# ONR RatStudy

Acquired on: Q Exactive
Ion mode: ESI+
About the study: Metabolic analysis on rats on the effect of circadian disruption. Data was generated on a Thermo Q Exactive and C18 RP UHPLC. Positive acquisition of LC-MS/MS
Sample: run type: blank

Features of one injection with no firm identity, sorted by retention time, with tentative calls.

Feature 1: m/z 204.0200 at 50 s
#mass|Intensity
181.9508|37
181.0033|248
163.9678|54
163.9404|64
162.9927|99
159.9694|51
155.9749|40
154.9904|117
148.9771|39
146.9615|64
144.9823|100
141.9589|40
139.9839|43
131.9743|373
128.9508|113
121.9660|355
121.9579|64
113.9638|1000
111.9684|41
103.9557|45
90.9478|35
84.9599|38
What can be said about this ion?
Reads as inorganic or metal-containing ion.

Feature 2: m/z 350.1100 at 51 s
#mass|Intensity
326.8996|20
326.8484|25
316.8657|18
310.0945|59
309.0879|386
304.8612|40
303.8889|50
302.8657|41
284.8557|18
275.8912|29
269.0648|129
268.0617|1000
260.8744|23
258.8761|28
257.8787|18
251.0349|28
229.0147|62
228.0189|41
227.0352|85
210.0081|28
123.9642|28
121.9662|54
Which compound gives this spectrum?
Unknown.

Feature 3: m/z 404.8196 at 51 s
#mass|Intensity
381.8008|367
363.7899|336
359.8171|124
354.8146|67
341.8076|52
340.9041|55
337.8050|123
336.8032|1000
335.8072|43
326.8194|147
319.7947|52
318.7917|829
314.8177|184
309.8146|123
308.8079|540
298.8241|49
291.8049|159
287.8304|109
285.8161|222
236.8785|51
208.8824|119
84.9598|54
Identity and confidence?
Reads as inorganic or metal-containing ion.

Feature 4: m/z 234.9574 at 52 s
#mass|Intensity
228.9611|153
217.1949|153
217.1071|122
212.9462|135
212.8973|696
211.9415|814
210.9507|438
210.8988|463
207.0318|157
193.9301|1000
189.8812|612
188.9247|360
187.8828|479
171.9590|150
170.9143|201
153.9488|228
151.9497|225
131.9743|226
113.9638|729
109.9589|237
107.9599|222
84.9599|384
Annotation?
Reads as inorganic or metal-containing ion. A better scan would help confirm this.

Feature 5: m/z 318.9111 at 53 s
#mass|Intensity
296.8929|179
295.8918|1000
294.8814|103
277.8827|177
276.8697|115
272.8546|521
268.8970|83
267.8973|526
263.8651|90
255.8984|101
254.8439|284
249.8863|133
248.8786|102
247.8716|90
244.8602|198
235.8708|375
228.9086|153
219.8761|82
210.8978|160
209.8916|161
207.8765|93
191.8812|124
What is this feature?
Reads as inorganic or metal-containing ion.

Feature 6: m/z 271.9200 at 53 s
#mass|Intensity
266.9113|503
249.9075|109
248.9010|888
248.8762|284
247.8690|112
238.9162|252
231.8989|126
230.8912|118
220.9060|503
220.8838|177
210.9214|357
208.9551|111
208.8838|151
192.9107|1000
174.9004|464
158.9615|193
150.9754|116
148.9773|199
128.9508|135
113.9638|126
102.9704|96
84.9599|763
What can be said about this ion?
Reads as inorganic or metal-containing ion.

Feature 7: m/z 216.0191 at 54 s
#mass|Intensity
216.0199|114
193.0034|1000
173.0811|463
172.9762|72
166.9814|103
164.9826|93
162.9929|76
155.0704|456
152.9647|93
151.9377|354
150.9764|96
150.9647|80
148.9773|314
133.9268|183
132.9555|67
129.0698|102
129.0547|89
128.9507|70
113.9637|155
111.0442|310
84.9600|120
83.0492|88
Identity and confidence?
Not annotated.

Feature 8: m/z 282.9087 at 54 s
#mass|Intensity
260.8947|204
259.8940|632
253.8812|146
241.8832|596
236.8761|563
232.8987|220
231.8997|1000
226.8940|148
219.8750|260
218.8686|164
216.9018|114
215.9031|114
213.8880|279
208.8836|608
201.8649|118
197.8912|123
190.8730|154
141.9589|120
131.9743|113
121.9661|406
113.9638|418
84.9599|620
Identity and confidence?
Reads as inorganic or metal-containing ion.

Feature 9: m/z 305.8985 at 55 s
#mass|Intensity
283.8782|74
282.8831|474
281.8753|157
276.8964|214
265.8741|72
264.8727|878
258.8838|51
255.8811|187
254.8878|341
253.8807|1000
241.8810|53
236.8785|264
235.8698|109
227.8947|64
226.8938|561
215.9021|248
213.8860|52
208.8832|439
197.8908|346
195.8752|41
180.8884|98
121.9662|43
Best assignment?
Reads as inorganic or metal-containing ion.

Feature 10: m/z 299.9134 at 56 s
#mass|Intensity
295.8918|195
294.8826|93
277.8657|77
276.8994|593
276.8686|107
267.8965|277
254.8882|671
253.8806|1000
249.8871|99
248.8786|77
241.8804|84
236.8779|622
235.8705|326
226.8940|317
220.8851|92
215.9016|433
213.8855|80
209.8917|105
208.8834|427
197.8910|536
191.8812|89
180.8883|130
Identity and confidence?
Reads as inorganic or metal-containing ion.

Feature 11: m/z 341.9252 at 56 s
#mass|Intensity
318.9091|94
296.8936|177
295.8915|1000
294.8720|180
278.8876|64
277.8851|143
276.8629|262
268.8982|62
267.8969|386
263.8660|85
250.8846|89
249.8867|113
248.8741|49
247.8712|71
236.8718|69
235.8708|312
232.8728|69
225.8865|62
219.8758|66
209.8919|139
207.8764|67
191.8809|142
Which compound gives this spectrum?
Reads as inorganic or metal-containing ion.

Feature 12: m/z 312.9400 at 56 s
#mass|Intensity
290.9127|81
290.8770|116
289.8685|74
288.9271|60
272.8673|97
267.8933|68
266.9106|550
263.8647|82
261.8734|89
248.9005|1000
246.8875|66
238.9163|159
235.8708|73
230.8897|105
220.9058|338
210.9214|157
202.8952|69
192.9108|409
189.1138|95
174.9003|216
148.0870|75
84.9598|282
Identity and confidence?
Reads as inorganic or metal-containing ion.

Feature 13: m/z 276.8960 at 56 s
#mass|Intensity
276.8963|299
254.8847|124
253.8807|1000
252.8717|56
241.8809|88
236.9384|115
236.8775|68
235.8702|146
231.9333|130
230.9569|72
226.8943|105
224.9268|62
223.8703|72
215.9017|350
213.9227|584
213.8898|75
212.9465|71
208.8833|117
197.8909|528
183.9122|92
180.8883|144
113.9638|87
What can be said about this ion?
Reads as inorganic or metal-containing ion.

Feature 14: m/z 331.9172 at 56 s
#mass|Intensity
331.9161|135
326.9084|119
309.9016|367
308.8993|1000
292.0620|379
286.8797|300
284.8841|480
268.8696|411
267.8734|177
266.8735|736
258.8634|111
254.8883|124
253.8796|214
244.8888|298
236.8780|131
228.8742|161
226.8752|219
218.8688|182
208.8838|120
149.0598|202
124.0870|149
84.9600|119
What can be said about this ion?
Reads as inorganic or metal-containing ion.

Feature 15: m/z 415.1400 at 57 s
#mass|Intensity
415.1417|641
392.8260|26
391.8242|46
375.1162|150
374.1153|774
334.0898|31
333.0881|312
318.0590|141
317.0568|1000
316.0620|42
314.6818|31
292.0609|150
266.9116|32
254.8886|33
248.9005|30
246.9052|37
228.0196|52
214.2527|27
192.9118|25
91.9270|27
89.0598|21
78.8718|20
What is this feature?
Ranked ion formulas (unconfirmed): C23H19N4O4+ (56% of fragment height).

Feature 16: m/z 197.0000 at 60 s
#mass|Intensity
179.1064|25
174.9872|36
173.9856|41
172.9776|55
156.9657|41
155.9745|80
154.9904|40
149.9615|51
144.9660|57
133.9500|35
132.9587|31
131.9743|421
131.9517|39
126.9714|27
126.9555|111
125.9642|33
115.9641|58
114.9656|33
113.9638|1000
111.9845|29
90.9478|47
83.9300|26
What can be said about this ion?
Reads as inorganic or metal-containing ion.

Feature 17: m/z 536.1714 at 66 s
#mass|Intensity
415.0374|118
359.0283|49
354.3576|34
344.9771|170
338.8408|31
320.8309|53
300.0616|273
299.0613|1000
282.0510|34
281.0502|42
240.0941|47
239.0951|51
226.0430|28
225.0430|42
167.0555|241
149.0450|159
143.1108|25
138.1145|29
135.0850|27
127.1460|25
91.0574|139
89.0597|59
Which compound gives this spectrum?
Reads as siloxane background ion.

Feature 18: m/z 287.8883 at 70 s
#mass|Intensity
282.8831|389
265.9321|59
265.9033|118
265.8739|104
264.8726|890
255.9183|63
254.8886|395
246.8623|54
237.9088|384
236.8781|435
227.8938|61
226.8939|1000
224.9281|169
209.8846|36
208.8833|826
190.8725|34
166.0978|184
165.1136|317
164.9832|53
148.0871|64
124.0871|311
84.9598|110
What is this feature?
Reads as inorganic or metal-containing ion.

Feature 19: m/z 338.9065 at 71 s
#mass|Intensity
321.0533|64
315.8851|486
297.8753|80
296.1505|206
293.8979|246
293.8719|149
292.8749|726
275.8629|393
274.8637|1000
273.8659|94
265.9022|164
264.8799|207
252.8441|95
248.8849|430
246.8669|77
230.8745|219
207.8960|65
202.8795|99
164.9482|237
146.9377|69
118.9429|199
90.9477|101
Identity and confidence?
Reads as inorganic or metal-containing ion.

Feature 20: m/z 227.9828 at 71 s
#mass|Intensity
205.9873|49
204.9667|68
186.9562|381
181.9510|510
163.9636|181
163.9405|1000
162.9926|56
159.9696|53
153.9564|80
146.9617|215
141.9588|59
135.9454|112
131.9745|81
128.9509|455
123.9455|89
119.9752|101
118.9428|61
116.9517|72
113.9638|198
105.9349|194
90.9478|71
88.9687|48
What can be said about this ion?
Reads as inorganic or metal-containing ion.

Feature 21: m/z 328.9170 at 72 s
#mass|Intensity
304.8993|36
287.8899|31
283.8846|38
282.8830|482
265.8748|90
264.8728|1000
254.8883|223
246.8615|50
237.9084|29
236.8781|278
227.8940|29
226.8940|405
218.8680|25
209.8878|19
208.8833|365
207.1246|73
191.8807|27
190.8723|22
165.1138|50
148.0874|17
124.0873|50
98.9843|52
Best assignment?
Reads as inorganic or metal-containing ion.

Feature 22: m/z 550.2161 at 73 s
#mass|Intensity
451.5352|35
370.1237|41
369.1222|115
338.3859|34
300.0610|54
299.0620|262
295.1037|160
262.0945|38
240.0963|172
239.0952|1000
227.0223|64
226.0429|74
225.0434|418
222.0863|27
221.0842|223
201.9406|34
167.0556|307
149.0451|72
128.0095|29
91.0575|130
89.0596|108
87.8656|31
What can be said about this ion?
Reads as siloxane background ion.
